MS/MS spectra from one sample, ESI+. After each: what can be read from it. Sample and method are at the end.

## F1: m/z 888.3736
136.076 ... 9999 "C8H10NO+", 202.082 ... 6176 "C7H12N3O4+", 60.045 ... 3811 "C2H6NO+", 365.145 ... 3327, 115.050 ... 2291 "C4H7N2O2+", 478.232 ... 2038, 86.096 ... 1831 "C5H12N+", 157.061 ... 1748 "C6H9N2O3+"
185.056 ... 1202 "C7H9N2O4+", 87.055 ... 1066 "C3H7N2O+"
ID: C39H54N9O15+; most likely C39H53N9O15 as [M+H]+. No structure assigned. Observed at 219 s.

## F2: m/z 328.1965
99.044 ... 9999 "C5H7O2+", 161.081 ... 1265 "C7H13O4+", 89.060 ... 1025 "C4H9O2+", 55.018 ... 607 "C3H3O+", 195.122 ... 540 "C8H19O5+", 73.028 ... 503 "C3H5O2+", 205.107 ... 362, 311.169 ... 334
133.086 ... 324, 117.055 ... 290
ID: Tentatively O=C(O)CCOCCOCCOCCOCCOCCO (C13H26O8, [M+NH4]+). Observed at 220 s.
Structure candidates for C13H26O8 [M+NH4]+, most likely first: O=C(O)CCOCCOCCOCCOCCOCCO: 58%; not listed: 42%

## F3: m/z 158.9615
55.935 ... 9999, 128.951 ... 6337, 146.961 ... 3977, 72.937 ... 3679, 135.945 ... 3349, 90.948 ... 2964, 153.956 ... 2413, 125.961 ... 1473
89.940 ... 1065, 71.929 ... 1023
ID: Reads as inorganic or metal-containing ion. Observed at 222 s.

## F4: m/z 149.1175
73.065 ... 9999 "C4H9O+ (loss of C3H8O2)", 59.049 ... 5479 "C3H7O+ (loss of C4H10O2)", 121.028 ... 4163, 89.940 ... 3598, 65.039 ... 2874 "C5H5+ (loss of C2H12O3)", 121.040 ... 2368, 107.950 ... 1305, 122.000 ... 1292
140.182 ... 1251, 134.843 ... 1195
ID: C7H17O3+; most likely C7H16O3 as [M+H]+. No structure assigned. Observed at 227 s.

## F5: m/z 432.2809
89.060 ... 9999 "C4H9O2+ from *CCOCCO", 133.086 ... 5263 "C6H13O3+ from *CCOCCOCCO", 415.253 ... 2734 "C18H39O10+ (loss of NH3)", 177.112 ... 2345 "C8H17O4+ from *CCOCCOCCOCCO", 221.137 ... 500, 87.044 ... 443 "C4H7O2+", 327.200 ... 247, 371.227 ... 245
73.065 ... 212
ID: [M+NH4]+ of C18H38O10, probably Nonaethylene glycol, OCCOCCOCCOCCOCCOCCOCCOCCOCCO. Likely class: Organooxygen compounds. Observed at 236 s.
Structure candidates for C18H38O10 [M+NH4]+, most likely first: Nonaethylene glycol, OCCOCCOCCOCCOCCOCCOCCOCCOCCO: 88%; not listed: 12%

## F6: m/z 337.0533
337.052 ... 9999 "C19H13O4S+ precursor", 255.080 ... 7568 "C19H11O+ (loss of H2O3S)", 257.097 ... 1009 "C19H13O+ (loss of SO3)", 256.088 ... 713, 89.116 ... 611, 255.863 ... 609, 145.890 ... 605, 261.044 ... 566
ID: Best ion formula, uncertain: C19H13O4S+. Observed at 237 s.
Structure candidates for C19H12O4S [M+H]+, most likely first: O=S1(=O)OC2(c3ccccc3Oc3ccccc32)c2ccccc21: 42%; not listed: 58%

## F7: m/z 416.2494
99.044 ... 9999 "C5H7O2+", 249.134 ... 1371, 89.060 ... 1197 "C4H9O2+", 195.123 ... 879 "C8H19O5+", 86.096 ... 841, 55.018 ... 762 "C3H3O+", 117.055 ... 705 "C5H9O3+", 133.086 ... 698 "C6H13O3+"
73.028 ... 597 "C3H5O2+", 161.081 ... 437 "C7H13O4+"
ID: C17H38NO10+; most likely C17H34O10 as [M+NH4]+. No structure assigned. Observed at 237 s.
Structure candidates for C17H34O10 [M+NH4]+, most likely first: O=C(O)CCOCCOCCOCCOCCOCCOCCOCCO: 26%; O=C(CCOCCOCCOCCOCCOCCOCCO)OCCO (in silico): 5%; O=C(CCOCCOCCOCCOCCO)OCCOCCOCCO (in silico): 3%; not listed: 66%

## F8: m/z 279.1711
120.081 ... 9999 "C8H10N+", 86.096 ... 4389 "C5H12N+", 149.023 ... 2805 "C8H5O3+", 279.170 ... 782 "C15H23N2O3+ precursor", 103.054 ... 344, 166.086 ... 340, 132.102 ... 216
ID: [M+H]+ of C15H22N2O3; a weak lead is H-Ile-Phe, CCC(C)C(N)C(=O)NC(Cc1ccccc1)C(=O)O or something close to it. Likely class: Carboxylic acids and derivatives. Observed at 241 s.
Structure candidates for C15H22N2O3 [M+H]+, most likely first: H-Leu-Phe-OH, CC(C)CC(N)C(=O)NC(Cc1ccccc1)C(=O)O: 12%; H-Phe-Leu-OH, CC(C)CC(NC(=O)C(N)Cc1ccccc1)C(=O)O: 6%; H-Ile-Phe, CCC(C)C(N)C(=O)NC(Cc1ccccc1)C(=O)O: 5%; Phenylalanylisoleucine, CCC(C)C(NC(=O)C(N)Cc1ccccc1)C(=O)O: 3%; not listed: 74%

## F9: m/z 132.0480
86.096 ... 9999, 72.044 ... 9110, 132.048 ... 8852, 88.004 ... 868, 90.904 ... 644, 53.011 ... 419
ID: Best ion formula, uncertain: C5H10NOS+. A better scan would help confirm this. Observed at 243 s.

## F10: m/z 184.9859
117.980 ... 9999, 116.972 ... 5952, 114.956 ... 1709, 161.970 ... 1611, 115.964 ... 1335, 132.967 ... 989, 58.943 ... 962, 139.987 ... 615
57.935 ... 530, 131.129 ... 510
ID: Reads as inorganic or metal-containing ion. Observed at 248 s.

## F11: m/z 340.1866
116.071 ... 9999 "C5H10NO2+", 70.065 ... 4597 "C4H8N+", 86.096 ... 2237 "C5H12N+", 84.044 ... 1451 "C4H6NO+", 197.129 ... 1164 "C10H17N2O2+", 268.088 ... 433, 258.772 ... 373, 292.749 ... 364
ID: [M+H]+ of C16H25N3O5; a weak lead is CCC(C)C(NC(=O)C1CCC(=O)N1)C(=O)N1CCCC1C(=O)O or something close to it. Observed at 249 s.
Structure candidates for C16H25N3O5 [M+H]+, most likely first: CCC(C)C(NC(=O)C1CCC(=O)N1)C(=O)N1CCCC1C(=O)O: 60%; CC(C)CC(NC(=O)C1CCC(=O)N1)C(=O)N1CCCC1C(=O)O: 11%; not listed: 29%

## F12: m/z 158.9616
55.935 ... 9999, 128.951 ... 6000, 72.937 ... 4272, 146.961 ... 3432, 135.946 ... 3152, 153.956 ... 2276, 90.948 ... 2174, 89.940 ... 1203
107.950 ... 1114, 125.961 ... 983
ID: Reads as inorganic or metal-containing ion. Observed at 254 s.

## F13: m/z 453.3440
453.343 ... 9999 "C24H45N4O4+ precursor", 100.112 ... 6801 "C6H14N+", 70.065 ... 3191 "C4H8N+", 210.148 ... 2844 "C12H20NO2+", 209.164 ... 2361 "C12H21N2O+", 182.154 ... 1921 "C11H20NO+", 55.054 ... 1749 "C4H7+", 173.128 ... 1589 "C8H17N2O2+"
86.096 ... 1416 "C5H12N+", 435.331 ... 1266
ID: Ion formula C24H45N4O4+; adduct and structure open. Likely class: Lactams. A better scan would help confirm this. Observed at 254 s.

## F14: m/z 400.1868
120.081 ... 9999 "C8H10N+", 207.113 ... 9613 "C11H15N2O2+", 235.107 ... 2081 "C12H15N2O3+", 87.055 ... 1852 "C3H7N2O+", 162.091 ... 1804 "C10H12NO+", 144.081 ... 1675 "C10H10N+", 355.062 ... 1308, 60.045 ... 1243 "C2H6NO+"
166.086 ... 1228 "C9H12NO2+", 261.023 ... 765
ID: Likely Ser-Phe-Phe, NC(CO)C(=O)NC(Cc1ccccc1)C(=O)NC(Cc1ccccc1)C(=O)O or a close isomer (C21H25N3O5, [M+H]+). Observed at 258 s.
Structure candidates for C21H25N3O5 [M+H]+, most likely first: Ser-Phe-Phe, NC(CO)C(=O)NC(Cc1ccccc1)C(=O)NC(Cc1ccccc1)C(=O)O: 77%; not listed: 23%

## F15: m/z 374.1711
116.071 ... 9999 "C5H10NO2+", 70.065 ... 4423 "C4H8N+", 120.081 ... 4087 "C8H10N+", 231.113 ... 1324 "C13H15N2O2+", 84.044 ... 1179 "C4H6NO+", 115.033 ... 738, 118.946 ... 685, 309.105 ... 633
53.030 ... 498
ID: [M+H]+ of C19H23N3O5; a weak lead is O=C1CCC(C(=O)NC(Cc2ccccc2)C(=O)N2CCCC2C(=O)O)N1 or something close to it. Observed at 260 s.
Structure candidates, most likely first: O=C1CCC(C(=O)NC(Cc2ccccc2)C(=O)N2CCCC2C(=O)O)N1 as [M+H]+: 61%; Glu-Phe-Pro, NC(CCC(=O)O)C(=O)NC(Cc1ccccc1)C(=O)N1CCCC1C(=O)O as [M+H-H2O]+: 8%; not listed: 31%

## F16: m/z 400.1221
355.063 ... 9999 "C19H15O5S+ (loss of C2H7N)", 261.021 ... 6616 "C13H9O4S+", 141.070 ... 2130 "C11H9+", 273.089 ... 1507, 153.000 ... 1248 "C7H5O2S+", 197.060 ... 1053 "C13H9O2+", 181.065 ... 966 "C13H9O+", 257.096 ... 793 "C19H13O+"
109.028 ... 715 "C6H5O2+", 169.065 ... 599 "C12H9O+"
ID: Best ion formula, uncertain: C21H22NO5S+. Observed at 262 s.

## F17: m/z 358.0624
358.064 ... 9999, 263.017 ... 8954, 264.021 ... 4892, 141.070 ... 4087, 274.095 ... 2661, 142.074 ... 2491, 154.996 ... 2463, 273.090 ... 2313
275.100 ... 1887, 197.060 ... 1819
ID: Reads as metal adduct ion. Observed at 263 s.

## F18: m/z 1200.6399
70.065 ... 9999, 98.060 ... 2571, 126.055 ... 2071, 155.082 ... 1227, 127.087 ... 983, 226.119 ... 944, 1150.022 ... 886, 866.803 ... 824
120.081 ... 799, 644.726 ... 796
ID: Small ions: 155.082 C7H11N2O2+, 127.087 C6H11N2O+, 126.055 C6H8NO2+, 120.081 C8H10N+, 98.060 C5H8NO+, 70.065 C4H8N+. Observed at 263 s.

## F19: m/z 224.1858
93.070 ... 9999 "C7H9+", 165.055 ... 5233, 121.065 ... 3444, 79.054 ... 3234 "C6H7+", 91.054 ... 2349 "C7H7+", 58.065 ... 2158, 73.065 ... 1764 "C4H9O+", 119.049 ... 1390
60.081 ... 1285, 95.049 ... 685 "C6H7O+"
ID: Best ion formula, uncertain: C10H26NO4+. Observed at 272 s.

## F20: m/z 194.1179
135.044 ... 9999 "C8H7O2+ (loss of C3H9N)", 194.117 ... 8178 "C11H16NO2+ precursor", 58.065 ... 2846 "C3H8N+", 176.092 ... 1833, 107.049 ... 942 "C7H7O+ (loss of C4H9NO)", 104.070 ... 930 "C4H10NO2+ (loss of C7H6)", 159.152 ... 696, 176.068 ... 647
166.106 ... 635, 138.124 ... 608
ID: Tentatively (4-carboxyphenyl)methyl-trimethylazanium, C[N+](C)(C)Cc1ccc(C(=O)O)cc1 (C11H16NO2, [M]+). Observed at 272 s.
Structure candidates for C11H16NO2 [M]+, most likely first: (4-carboxyphenyl)methyl-trimethylazanium, C[N+](C)(C)Cc1ccc(C(=O)O)cc1: 55%; (3-carboxyphenyl)methyl-trimethylazanium, C[N+](C)(C)Cc1cccc(C(=O)O)c1: 6%; not listed: 39%

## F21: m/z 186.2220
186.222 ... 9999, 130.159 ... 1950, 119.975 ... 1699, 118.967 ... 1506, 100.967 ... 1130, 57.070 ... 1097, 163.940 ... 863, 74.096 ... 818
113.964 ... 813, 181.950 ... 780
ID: Ion formula C12H28N+; adduct and structure open. Observed at 277 s.

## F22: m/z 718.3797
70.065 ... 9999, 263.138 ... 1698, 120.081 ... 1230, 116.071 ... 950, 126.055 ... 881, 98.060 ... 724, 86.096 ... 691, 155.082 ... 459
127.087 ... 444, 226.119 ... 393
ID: Small ions: 126.055 C6H8NO2+, 120.081 C8H10N+, 116.071 C5H10NO2+, 98.060 C5H8NO+, 86.096 C5H12N+, 70.065 C4H8N+. Observed at 279 s.

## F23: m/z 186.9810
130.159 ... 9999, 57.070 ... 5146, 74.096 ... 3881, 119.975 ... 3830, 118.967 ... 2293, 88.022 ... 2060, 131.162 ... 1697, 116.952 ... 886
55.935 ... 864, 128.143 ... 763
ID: Reads as inorganic or metal-containing ion. A better scan would help confirm this. Observed at 298 s.

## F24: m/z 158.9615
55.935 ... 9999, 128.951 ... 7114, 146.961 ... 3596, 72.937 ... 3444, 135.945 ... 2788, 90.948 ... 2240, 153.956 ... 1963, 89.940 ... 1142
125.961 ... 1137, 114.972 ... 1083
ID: Reads as inorganic or metal-containing ion. Observed at 300 s.

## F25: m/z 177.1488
59.049 ... 9999 "C3H7O+", 153.937 ... 2842, 149.023 ... 2215, 94.900 ... 1733, 135.926 ... 1482, 128.951 ... 1244, 55.935 ... 871, 149.097 ... 594
153.956 ... 571, 146.961 ... 525
ID: Best ion formula, uncertain: C9H21O3+. Observed at 304 s.

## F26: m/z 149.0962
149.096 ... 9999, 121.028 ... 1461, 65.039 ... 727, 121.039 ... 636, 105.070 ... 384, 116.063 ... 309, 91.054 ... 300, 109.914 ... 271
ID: Best ion formula, uncertain: C10H13O+. Observed at 304 s.

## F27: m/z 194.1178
135.044 ... 9999 "C8H7O2+ (loss of C3H9N)", 194.117 ... 9574 "C11H16NO2+ precursor", 58.065 ... 2254 "C3H8N+", 176.091 ... 1500, 107.049 ... 834 "C7H7O+ (loss of C4H9NO)", 111.929 ... 637, 166.107 ... 593, 56.917 ... 458
ID: Tentatively (4-carboxyphenyl)methyl-trimethylazanium, C[N+](C)(C)Cc1ccc(C(=O)O)cc1 (C11H16NO2, [M]+). Observed at 316 s.
Structure candidates for C11H16NO2 [M]+, most likely first: (4-carboxyphenyl)methyl-trimethylazanium, C[N+](C)(C)Cc1ccc(C(=O)O)cc1: 56%; (3-carboxyphenyl)methyl-trimethylazanium, C[N+](C)(C)Cc1cccc(C(=O)O)c1: 6%; not listed: 38%

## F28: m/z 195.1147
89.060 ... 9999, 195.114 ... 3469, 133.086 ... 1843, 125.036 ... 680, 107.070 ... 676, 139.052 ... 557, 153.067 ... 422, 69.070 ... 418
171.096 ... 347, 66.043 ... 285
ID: Best ion formula, uncertain: C8H20O3P+. A better scan would help confirm this. Observed at 324 s.

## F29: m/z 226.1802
226.180 ... 9999 "C13H24NO2+ precursor", 180.175 ... 4585 "C12H22N+ (loss of CH2O2)", 81.070 ... 3015 "C6H9+", 83.086 ... 2829 "C6H11+", 117.980 ... 2737, 95.086 ... 2400 "C7H11+", 163.148 ... 2342 "C12H19+ (loss of CH5NO2)", 69.070 ... 2276 "C5H9+"
55.055 ... 2147 "C4H7+", 116.972 ... 2147
ID: Best ion formula, uncertain: C13H24NO2+. Observed at 324 s.
Structure candidates for C13H25NO3 [M+H-H2O]+, most likely first: 13-amino-13-oxotridecanoic acid, NC(=O)CCCCCCCCCCCC(=O)O (in silico): 11%; not listed: 89%

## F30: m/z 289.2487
226.180 ... 9999 "C13H24NO2+ (loss of C2H9NO)", 244.191 ... 1269 "C13H26NO3+ (loss of C2H7N)", 180.175 ... 1015 "C12H22N+", 67.054 ... 491 "C5H7+", 154.144 ... 481, 141.878 ... 476, 163.830 ... 445, 55.957 ... 417
108.083 ... 413, 70.936 ... 355
ID: Best ion formula, uncertain: C15H33N2O3+. Observed at 326 s.

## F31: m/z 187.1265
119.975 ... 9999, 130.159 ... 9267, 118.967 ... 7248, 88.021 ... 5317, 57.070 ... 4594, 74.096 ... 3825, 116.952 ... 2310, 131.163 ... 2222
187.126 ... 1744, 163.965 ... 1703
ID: Ion formula C9H19N2S+; adduct and structure open. A better scan would help confirm this. Observed at 330 s.

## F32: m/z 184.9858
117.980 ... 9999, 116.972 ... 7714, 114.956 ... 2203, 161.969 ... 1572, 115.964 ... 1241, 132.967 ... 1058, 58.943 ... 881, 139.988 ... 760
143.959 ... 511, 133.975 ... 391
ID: Reads as inorganic or metal-containing ion. Observed at 333 s.

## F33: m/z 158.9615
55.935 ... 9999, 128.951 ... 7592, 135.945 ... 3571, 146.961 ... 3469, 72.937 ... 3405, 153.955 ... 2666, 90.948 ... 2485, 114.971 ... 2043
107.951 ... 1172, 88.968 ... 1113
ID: Reads as inorganic or metal-containing ion. Observed at 334 s.

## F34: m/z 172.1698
172.169 ... 9999 "C10H22NO+ precursor", 114.091 ... 3176 "C6H12NO+ (loss of C4H10)", 148.977 ... 1346, 130.122 ... 1053 "C7H16NO+ (loss of C3H6)", 112.112 ... 949 "C7H14N+ (loss of C3H8O)", 129.115 ... 862, 89.940 ... 835, 72.044 ... 554 "C3H6NO+"
107.950 ... 482, 125.961 ... 453
ID: Tentatively WS-23, CNC(=O)C(C)(C(C)C)C(C)C (C10H21NO, [M+H]+). Observed at 337 s.
Structure candidates for C10H21NO [M+H]+, most likely first: WS-23, CNC(=O)C(C)(C(C)C)C(C)C: 54%; not listed: 46%

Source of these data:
Sample origin: Homo sapiens
Mass spectrometer: Q Exactive
This injection: clinical group: cystic fibrosis
Project: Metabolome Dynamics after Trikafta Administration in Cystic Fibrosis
